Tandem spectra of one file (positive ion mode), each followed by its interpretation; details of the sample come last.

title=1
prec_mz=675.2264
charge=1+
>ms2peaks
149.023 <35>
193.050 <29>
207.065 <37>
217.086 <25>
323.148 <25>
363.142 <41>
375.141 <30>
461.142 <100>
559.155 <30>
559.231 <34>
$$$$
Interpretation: Likely formula C31H40O15 ([M+Na]+, ion C31H40NaO15+). A better scan would help confirm this. Confidence 0.82. Observed at 961 s.
Peak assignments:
- m/z 149.023 C8H5O3+
- m/z 193.050 C10H9O4+
- m/z 207.065 C11H11O4+
- m/z 217.086 C13H13O3+
- m/z 323.148 C15H24NaO6+
- m/z 363.142 C17H24NaO7+
- m/z 375.141 C18H24NaO7+

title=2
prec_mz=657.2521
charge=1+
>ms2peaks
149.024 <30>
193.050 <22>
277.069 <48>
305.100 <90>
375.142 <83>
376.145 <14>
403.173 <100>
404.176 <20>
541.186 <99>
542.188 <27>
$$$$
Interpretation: Likely formula C32H42O13 ([M+Na]+, ion C32H42NaO13+). Confidence 0.81. Observed at 959 s.
Peak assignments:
- m/z 149.024 C8H5O3+
- m/z 193.050 C10H9O4+
- m/z 277.069 C12H14NaO6+
- m/z 305.100 C14H18NaO6+
- m/z 375.142 C18H24NaO7+
- m/z 403.173 C20H28NaO7+

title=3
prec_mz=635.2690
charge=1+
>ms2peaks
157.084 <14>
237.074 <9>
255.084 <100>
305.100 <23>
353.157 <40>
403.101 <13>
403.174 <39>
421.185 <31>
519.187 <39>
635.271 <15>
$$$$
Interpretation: Best ion formula, uncertain: C30H44NaO13+. Confidence 0.59. Observed at 953 s.
Peak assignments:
- m/z 157.084 C6H14NaO3+
- m/z 237.074 C10H14NaO5+
- m/z 255.084 C10H16NaO6+
- m/z 305.100 C14H18NaO6+
- m/z 353.157 C16H26NaO7+
- m/z 403.101 C18H20NaO9+
- m/z 421.185 C22H29O8+
- m/z 635.271 C30H44NaO13+ precursor

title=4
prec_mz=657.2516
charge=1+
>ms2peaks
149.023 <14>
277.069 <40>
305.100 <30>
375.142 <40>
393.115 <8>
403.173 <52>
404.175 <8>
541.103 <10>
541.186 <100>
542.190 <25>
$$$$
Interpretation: Likely formula C32H42O13 ([M+Na]+, ion C32H42NaO13+). Confidence 0.81. Observed at 952 s.
Peak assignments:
- m/z 149.023 C8H5O3+
- m/z 277.069 C12H14NaO6+
- m/z 305.100 C14H18NaO6+
- m/z 375.142 C18H24NaO7+
- m/z 393.115 C17H22NaO9+
- m/z 403.173 C20H28NaO7+

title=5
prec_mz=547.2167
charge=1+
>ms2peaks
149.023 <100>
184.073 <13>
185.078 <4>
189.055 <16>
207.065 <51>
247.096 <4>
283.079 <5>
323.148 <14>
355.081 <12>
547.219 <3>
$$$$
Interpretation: Best ion formula, uncertain: C28H35O11+. Confidence 0.58. Observed at 961 s.
Peak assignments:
- m/z 149.023 C8H5O3+
- m/z 184.073 C9H12O4+•
- m/z 189.055 C11H9O3+
- m/z 207.065 C11H11O4+
- m/z 323.148 C17H23O6+
- m/z 355.081 C19H15O7+
- m/z 547.219 C28H35O11+ precursor

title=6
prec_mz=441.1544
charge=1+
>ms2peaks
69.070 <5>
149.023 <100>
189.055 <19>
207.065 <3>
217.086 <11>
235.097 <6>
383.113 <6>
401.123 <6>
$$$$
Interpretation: [M+H]+ of C24H24O8; a weak lead is pharacine, O=C1OCCCCOC(=O)c2ccc(cc2)C(=O)OCCCCOC(=O)c2ccc1cc2 or something close to it. Class: Benzene and substituted derivatives. Confidence 0.51. Observed at 985 s.
Peak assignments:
- m/z 69.070 C5H9+
- m/z 149.023 C8H5O3+
- m/z 189.055 C11H9O3+
- m/z 217.086 C13H13O3+
- m/z 235.097 C13H15O4+
- m/z 383.113 C21H19O7+ (C3H6O lost)
- m/z 401.123 C21H21O8+ (C3H4 lost)

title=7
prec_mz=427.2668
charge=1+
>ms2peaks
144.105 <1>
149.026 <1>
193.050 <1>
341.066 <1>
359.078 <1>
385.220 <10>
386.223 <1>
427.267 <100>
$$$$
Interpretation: Likely formula C21H40O7 ([M+Na]+, ion C21H40NaO7+). Another ion of the same compound would help confirm this. Confidence 0.86. Observed at 955 s.
Peak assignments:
- m/z 385.220 C18H34NaO7+ (C3H6 lost)
- m/z 427.267 C21H40NaO7+ precursor

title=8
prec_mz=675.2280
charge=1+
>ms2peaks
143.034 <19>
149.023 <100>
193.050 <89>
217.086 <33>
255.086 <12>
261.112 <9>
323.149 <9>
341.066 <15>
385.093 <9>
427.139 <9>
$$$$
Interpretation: Likely formula C31H40O15 ([M+Na]+, ion C31H40NaO15+). A better scan would help confirm this. Confidence 0.71. Observed at 984 s.
Peak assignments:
- m/z 143.034 C6H7O4+
- m/z 149.023 C8H5O3+
- m/z 193.050 C10H9O4+
- m/z 217.086 C13H13O3+
- m/z 255.086 C12H15O6+
- m/z 261.112 C15H17O4+
- m/z 323.149 C17H23O6+
- m/z 341.066 C18H13O7+
- m/z 385.093 C20H17O8+
- m/z 427.139 C23H23O8+

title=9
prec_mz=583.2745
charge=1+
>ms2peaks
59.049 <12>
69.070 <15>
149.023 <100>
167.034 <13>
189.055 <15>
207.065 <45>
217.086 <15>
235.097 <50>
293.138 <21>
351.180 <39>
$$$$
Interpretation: Likely formula C29H42O12 ([M+H]+, ion C29H43O12+). Another ion of the same compound would help confirm this. Confidence 0.87. Observed at 983 s.
Peak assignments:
- m/z 59.049 C3H7O+
- m/z 69.070 C5H9+
- m/z 149.023 C8H5O3+
- m/z 167.034 C8H7O4+
- m/z 189.055 C11H9O3+
- m/z 207.065 C11H11O4+
- m/z 217.086 C13H13O3+
- m/z 235.097 C13H15O4+
- m/z 293.138 C16H21O5+
- m/z 351.180 C19H27O6+

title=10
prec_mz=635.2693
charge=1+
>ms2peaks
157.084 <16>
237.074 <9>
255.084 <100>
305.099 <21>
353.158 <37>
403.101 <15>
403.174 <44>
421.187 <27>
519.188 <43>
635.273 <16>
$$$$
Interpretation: Best ion formula, uncertain: C30H44NaO13+. Confidence 0.59. Observed at 954 s.
Peak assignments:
- m/z 157.084 C6H14NaO3+
- m/z 237.074 C10H14NaO5+
- m/z 255.084 C10H16NaO6+
- m/z 305.099 C14H18NaO6+
- m/z 353.158 C16H26NaO7+
- m/z 403.101 C18H20NaO9+
- m/z 635.273 C30H44NaO13+ precursor

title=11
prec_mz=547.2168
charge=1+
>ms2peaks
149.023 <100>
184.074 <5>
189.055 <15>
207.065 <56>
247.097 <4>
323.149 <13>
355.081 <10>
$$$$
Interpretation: Best ion formula, uncertain: C28H35O11+. Confidence 0.58. Observed at 962 s.
Peak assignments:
- m/z 149.023 C8H5O3+
- m/z 189.055 C11H9O3+
- m/z 207.065 C11H11O4+
- m/z 323.149 C17H23O6+
- m/z 355.081 C19H15O7+

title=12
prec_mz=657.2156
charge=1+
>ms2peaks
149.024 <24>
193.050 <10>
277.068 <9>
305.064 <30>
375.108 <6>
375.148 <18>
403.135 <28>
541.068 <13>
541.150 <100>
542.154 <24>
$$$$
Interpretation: Best ion formula, uncertain: C31H38NaO14+. A better scan would help confirm this. Observed at 979 s.

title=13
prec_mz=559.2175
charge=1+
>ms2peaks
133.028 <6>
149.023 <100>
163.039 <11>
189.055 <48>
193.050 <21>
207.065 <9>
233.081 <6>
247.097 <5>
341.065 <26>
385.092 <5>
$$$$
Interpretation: Best ion formula, uncertain: C29H35O11+. Confidence 0.68. Observed at 966 s.
Peak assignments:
- m/z 133.028 C8H5O2+
- m/z 149.023 C8H5O3+
- m/z 163.039 C9H7O3+
- m/z 189.055 C11H9O3+
- m/z 193.050 C10H9O4+
- m/z 207.065 C11H11O4+
- m/z 233.081 C13H13O4+
- m/z 247.097 C14H15O4+
- m/z 341.065 C18H13O7+
- m/z 385.092 C20H17O8+

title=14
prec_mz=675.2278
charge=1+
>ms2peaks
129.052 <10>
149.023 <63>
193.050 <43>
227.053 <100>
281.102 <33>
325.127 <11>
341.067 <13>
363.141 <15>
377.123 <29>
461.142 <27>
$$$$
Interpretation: Likely formula C31H40O15 ([M+Na]+, ion C31H40NaO15+). A better scan would help confirm this. Confidence 0.76. Observed at 970 s.
Peak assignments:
- m/z 129.052 C4H10NaO3+
- m/z 149.023 C8H5O3+
- m/z 193.050 C10H9O4+
- m/z 227.053 C8H12NaO6+
- m/z 281.102 C14H17O6+
- m/z 325.127 C16H21O7+
- m/z 341.067 C18H13O7+
- m/z 363.141 C17H24NaO7+
- m/z 377.123 C19H21O8+
- m/z 461.142 C21H26NaO10+

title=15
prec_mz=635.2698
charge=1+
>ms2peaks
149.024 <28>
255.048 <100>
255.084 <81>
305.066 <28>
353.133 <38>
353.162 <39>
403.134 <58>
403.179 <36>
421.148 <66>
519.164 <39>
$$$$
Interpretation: The ion is C32H43O13+. Another ion of the same compound would help confirm this. Observed at 971 s.

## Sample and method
Source given for the study: environmental samples
Acquired on: Q Exactive
Preparation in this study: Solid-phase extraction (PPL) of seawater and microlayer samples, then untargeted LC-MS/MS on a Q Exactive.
Extract: solid-phase extraction (PPL)
Material: total organic matter
Setting: seaspray mesocosm
Project: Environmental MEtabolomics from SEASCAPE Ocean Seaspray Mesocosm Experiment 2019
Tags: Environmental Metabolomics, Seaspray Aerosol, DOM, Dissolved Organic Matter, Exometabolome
